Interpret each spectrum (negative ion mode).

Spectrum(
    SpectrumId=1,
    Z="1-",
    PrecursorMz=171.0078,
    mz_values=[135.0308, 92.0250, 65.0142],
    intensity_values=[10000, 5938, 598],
    ann=["C5H3N4O- (HCl lost)", "C4H2N3- (CH2ClNO lost)", "C3HN2-"]
)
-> Composition C5H4ClN4O-; not identified further. Confidence 1.00. tR 2.3 min. Energy setting: 35.
Structure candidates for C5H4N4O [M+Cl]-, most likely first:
Hypoxanthine, Oc1ncnc2nc[nH]c12, p=30%
something else, p=70%

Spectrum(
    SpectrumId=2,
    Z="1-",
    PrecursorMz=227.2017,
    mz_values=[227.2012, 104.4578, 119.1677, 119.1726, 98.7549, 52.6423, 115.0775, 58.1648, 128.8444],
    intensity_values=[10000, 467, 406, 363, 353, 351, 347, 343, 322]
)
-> Composition C14H27O2-; not identified further. This scan alone may not settle the call. tR 2.4 min. Energy setting: 35.

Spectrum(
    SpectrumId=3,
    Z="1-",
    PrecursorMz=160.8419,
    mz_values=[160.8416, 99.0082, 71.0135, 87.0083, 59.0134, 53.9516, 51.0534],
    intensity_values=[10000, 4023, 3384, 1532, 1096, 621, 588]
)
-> Unassigned. tR 2.4 min. Energy setting: 35.

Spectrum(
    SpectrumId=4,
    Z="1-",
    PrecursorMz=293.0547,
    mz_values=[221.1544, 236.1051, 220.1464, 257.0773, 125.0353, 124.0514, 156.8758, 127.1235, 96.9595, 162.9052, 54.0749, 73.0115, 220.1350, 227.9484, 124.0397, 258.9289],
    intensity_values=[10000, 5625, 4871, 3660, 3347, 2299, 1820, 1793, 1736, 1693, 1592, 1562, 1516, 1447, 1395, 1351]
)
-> Composition C10H14ClN2O6-; not identified further. Some main peaks are unassigned, so the spectrum may be mixed. tR 2.4 min. Energy setting: 35.

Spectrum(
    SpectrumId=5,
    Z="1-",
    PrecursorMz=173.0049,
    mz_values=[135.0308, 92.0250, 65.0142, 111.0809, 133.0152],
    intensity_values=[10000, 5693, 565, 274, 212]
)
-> Likely formula C5H5ClN4O ([M-H]-, ion C5H4ClN4O-). What was isolated is the M+2 isotope of that ion. Confidence 0.81. tR 2.4 min. Energy setting: 35.

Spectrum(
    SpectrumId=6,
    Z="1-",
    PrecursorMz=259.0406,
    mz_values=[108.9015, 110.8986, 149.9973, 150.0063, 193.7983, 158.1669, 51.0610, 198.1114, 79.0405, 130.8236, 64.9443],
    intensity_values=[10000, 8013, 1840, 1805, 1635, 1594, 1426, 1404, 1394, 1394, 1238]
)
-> Likely inorganic or metal-containing ion. Confidence 0.80. tR 2.4 min. Energy setting: 35.

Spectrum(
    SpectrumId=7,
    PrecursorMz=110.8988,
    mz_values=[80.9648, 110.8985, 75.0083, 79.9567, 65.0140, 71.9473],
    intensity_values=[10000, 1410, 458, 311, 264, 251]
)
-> Likely inorganic or metal-containing ion. Confidence 0.80. tR 2.4 min. Energy setting: 35.

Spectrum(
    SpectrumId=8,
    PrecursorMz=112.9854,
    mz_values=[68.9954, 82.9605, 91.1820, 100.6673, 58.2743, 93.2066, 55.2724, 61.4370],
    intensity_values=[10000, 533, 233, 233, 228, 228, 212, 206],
    ann=["CF3- (CO2 lost)", "", "", "", "", "", "", ""]
)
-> Likely formula C2HF3O2 ([M-H]-, ion C2F3O2-). This scan alone may not settle the call. Confidence 0.83. The spectrum may be mixed. tR 2.4 min. Energy setting: 35.
Structure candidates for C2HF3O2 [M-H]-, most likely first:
Trifluoroacetic acid, O=C(O)C(F)(F)F, p=39%
2,2-difluoro-2-hydroxyacetyl fluoride, O=C(F)C(O)(F)F, p=4%
something else, p=57%

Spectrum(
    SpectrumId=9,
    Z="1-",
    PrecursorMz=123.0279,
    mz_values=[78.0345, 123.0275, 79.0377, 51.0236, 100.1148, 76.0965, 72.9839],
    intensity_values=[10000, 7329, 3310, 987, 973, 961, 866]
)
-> Likely formula C6H5NO2 ([M-H]-, ion C6H4NO2-). What was isolated is the M+1 isotope of that ion. Confidence 0.89. tR 2.4 min. Energy setting: 35.

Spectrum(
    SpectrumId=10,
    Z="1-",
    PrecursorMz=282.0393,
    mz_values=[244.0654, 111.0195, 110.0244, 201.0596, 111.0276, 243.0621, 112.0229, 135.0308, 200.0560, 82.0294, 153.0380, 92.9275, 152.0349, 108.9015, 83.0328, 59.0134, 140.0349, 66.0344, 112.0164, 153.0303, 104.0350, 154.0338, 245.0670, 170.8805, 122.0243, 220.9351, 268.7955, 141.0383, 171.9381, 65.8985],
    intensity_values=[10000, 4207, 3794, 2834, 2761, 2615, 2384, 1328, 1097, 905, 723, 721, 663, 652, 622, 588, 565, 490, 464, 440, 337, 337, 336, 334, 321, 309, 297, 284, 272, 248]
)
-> No annotation. tR 2.4 min. Energy setting: 35.

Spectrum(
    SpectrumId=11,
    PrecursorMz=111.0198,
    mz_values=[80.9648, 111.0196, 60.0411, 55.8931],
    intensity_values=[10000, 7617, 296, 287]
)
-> Composition C4H3N2O2-; not identified further. May be an in-source fragment. Some main peaks are unassigned, so the spectrum may be mixed. tR 2.4 min. Energy setting: 35.

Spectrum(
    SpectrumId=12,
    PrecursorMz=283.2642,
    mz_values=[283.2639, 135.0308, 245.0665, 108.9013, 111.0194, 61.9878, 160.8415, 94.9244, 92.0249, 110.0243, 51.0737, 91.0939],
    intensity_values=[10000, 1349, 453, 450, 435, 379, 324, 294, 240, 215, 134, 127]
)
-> Composition C18H35O2-; not identified further. tR 2.4 min. Energy setting: 35.

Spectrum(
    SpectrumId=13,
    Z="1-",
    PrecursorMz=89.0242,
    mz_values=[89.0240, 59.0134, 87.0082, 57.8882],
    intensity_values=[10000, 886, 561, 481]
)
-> Composition C3H5O3-; not identified further. This scan alone may not settle the call. tR 2.4 min. Energy setting: 35.

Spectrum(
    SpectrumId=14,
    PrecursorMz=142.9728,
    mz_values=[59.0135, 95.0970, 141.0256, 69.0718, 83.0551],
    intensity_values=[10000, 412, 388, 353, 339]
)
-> Likely inorganic or metal-containing ion. This scan alone may not settle the call. Confidence 0.78. The spectrum may be mixed. tR 2.4 min. Energy setting: 35.

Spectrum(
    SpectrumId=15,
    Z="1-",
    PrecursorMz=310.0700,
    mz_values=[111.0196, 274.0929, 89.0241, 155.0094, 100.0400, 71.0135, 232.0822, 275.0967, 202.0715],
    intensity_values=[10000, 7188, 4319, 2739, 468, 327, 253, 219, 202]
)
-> Likely formula C11H17NO7 ([M+Cl]-, ion C11H17ClNO7-). Some main peaks are unassigned, so the spectrum may be mixed. tR 2.5 min. Energy setting: 35.

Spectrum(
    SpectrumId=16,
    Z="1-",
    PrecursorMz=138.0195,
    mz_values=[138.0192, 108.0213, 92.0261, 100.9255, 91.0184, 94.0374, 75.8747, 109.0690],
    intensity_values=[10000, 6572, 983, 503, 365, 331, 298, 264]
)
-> Likely formula C6H5NO3 ([M-H]-, ion C6H4NO3-). tR 2.5 min. Energy setting: 35.

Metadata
Organism or sample type: Vibrio cholerae
Acquired on: Thermo Fusion Orbitrap
Strain: N16961 background
Method: hilic neg
Material: bacterial cells
Sample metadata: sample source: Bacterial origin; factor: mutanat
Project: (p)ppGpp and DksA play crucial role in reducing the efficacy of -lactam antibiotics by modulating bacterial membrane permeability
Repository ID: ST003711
